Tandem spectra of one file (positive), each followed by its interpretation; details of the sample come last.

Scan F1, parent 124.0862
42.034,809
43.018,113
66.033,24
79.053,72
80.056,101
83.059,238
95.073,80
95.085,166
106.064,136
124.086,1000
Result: Likely formula C6H9N3 ([M+H]+, ion C6H10N3+). Estimated probability 0.83.
Possible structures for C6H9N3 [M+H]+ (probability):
2,4,6-trimethyl-1,3,5-triazine, Cc1nc(C)nc(C)n1 29%
none of these 71%

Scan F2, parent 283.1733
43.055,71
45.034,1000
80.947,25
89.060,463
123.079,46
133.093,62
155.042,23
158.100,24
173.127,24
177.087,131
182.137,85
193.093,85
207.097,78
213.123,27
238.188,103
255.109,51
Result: Ranked ion formulas (unconfirmed): C12H27O7+ 0.36. By mass alone: 89.060 C4H9O2+, 45.034 C2H5O+, 43.055 C3H7+. Possible markers: 89.060 (polyethylene glycol unit).

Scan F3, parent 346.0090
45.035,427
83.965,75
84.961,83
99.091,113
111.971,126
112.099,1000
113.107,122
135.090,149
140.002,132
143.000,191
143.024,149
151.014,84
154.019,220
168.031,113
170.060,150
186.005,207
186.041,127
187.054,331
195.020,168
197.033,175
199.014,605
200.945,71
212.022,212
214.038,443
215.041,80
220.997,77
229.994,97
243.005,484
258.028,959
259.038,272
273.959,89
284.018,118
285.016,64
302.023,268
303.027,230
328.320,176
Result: By mass alone: 113.107 C6H13N2+, 99.091 C5H11N2+, 45.035 C2H5O+.

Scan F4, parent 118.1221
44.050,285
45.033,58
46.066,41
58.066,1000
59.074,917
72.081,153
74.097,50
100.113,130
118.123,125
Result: Likely N,N-Diethylethanolamine, CCN(CC)CCO (C6H15NO, [M+H]+). Estimated probability 0.80.
Possible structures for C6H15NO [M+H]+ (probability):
N,N-Diethylethanolamine, CCN(CC)CCO 80%
none of these 20%

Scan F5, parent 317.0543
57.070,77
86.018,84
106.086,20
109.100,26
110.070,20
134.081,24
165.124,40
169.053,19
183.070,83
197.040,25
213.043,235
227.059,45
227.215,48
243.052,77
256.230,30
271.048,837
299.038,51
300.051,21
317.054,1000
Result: Ranked ion formulas (unconfirmed): C10H13N4O6S+ 0.47. Precursor loses CH2O2 to 271.048. By mass alone: 57.070 C4H9+.

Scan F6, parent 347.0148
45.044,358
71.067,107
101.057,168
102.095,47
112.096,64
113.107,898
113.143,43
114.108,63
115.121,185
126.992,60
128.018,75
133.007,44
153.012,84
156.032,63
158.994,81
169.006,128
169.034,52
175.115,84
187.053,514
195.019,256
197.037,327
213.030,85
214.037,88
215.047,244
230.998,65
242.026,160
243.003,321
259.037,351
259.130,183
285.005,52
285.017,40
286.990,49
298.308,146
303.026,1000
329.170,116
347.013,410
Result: Precursor loses CO2 to 303.026. By mass alone: 113.107 C6H13N2+.

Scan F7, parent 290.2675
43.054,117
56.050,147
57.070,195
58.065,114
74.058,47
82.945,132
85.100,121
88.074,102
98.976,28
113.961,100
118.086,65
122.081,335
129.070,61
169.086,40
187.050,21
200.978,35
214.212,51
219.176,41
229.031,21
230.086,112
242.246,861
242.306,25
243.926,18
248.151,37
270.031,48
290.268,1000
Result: Tentatively N,N-bis(2-hydroxyethyl)dodecan-1-amine oxide, CCCCCCCCCCCC[N+]([O-])(CCO)CCO or a related isomer (C16H35NO3, [M+H]+). Estimated probability 0.63.
Possible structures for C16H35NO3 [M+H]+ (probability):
N,N-bis(2-hydroxyethyl)dodecan-1-amine oxide, CCCCCCCCCCCC[N+]([O-])(CCO)CCO 63%
none of these 37%

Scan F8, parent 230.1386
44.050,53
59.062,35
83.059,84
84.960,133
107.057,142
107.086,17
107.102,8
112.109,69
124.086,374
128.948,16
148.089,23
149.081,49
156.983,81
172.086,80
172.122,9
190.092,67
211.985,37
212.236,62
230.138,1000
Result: Ion formula C12H16N5+; adduct and structure open. A better scan would help confirm this. Estimated probability 0.98.

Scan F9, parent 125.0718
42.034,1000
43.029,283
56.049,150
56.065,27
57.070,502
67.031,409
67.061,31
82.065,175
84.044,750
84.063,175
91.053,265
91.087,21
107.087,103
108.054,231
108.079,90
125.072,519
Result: Ion formula probably C6H9N2O+. A better scan would help confirm this. Estimated probability 0.90.

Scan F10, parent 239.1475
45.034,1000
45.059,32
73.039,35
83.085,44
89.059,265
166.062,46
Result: Tentatively pentaethylene glycol, OCCOCCOCCOCCOCCO (C10H22O6, [M+H]+). Estimated probability 0.61.
Possible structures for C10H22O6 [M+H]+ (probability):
pentaethylene glycol, OCCOCCOCCOCCOCCO 61%
none of these 39%

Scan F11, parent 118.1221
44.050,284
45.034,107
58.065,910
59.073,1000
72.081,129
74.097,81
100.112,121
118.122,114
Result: Likely N,N-Diethylethanolamine, CCN(CC)CCO (C6H15NO, [M+H]+). Class: Organonitrogen compounds. Estimated probability 0.80.
Possible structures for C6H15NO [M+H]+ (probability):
N,N-Diethylethanolamine, CCN(CC)CCO 80%
none of these 20%

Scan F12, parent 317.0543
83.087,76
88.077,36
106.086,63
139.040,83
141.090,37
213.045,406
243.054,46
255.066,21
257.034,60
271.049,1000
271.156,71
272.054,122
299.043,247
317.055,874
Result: Ranked ion formulas (unconfirmed): C10H13N4O6S+ 0.51. Top candidate: [M+H]+ of C10H12N4O6S. Precursor loses H2O to 299.043, CH2O2 to 271.049. By mass alone: 106.086 C4H12NO2+, 83.087 C6H11+.

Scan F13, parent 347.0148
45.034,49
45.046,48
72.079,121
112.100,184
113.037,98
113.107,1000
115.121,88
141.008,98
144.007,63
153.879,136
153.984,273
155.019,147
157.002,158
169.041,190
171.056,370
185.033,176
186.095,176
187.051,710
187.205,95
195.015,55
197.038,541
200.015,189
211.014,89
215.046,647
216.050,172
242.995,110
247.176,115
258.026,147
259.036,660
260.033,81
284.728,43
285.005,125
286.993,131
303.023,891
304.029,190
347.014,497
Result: Precursor loses C2H4O2 to 286.993. By mass alone: 113.107 C6H13N2+.

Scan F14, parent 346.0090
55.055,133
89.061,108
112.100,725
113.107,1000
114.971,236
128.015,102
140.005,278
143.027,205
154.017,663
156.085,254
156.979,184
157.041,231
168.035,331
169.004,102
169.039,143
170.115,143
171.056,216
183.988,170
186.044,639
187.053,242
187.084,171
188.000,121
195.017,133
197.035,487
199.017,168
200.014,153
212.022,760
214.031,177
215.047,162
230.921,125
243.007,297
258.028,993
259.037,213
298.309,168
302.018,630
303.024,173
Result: Precursor loses CO2 to 302.018. By mass alone: 113.107 C6H13N2+, 89.061 C4H9O2+, 55.055 C4H7+.

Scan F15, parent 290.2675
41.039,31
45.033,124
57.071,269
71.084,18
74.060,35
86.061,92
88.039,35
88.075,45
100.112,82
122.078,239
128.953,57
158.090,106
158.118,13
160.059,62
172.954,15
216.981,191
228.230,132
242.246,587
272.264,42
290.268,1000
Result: Likely formula C16H35NO3 ([M+H]+, ion C16H36NO3+). A better scan would help confirm this. Estimated probability 0.84.
Possible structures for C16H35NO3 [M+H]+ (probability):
N,N-bis(2-hydroxyethyl)dodecan-1-amine oxide, CCCCCCCCCCCC[N+]([O-])(CCO)CCO 44%
none of these 56%

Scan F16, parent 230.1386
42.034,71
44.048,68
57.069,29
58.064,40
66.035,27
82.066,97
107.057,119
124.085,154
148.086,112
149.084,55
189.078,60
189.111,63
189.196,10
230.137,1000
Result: By mass alone: 82.066 C5H8N+, 58.064 C3H8N+, 57.069 C4H9+, 44.048 C2H6N+, 42.034 C2H4N+.

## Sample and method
Sample origin: Homo sapiens
Acquired on: 6545 Q-TOF LC/MS
Dataset: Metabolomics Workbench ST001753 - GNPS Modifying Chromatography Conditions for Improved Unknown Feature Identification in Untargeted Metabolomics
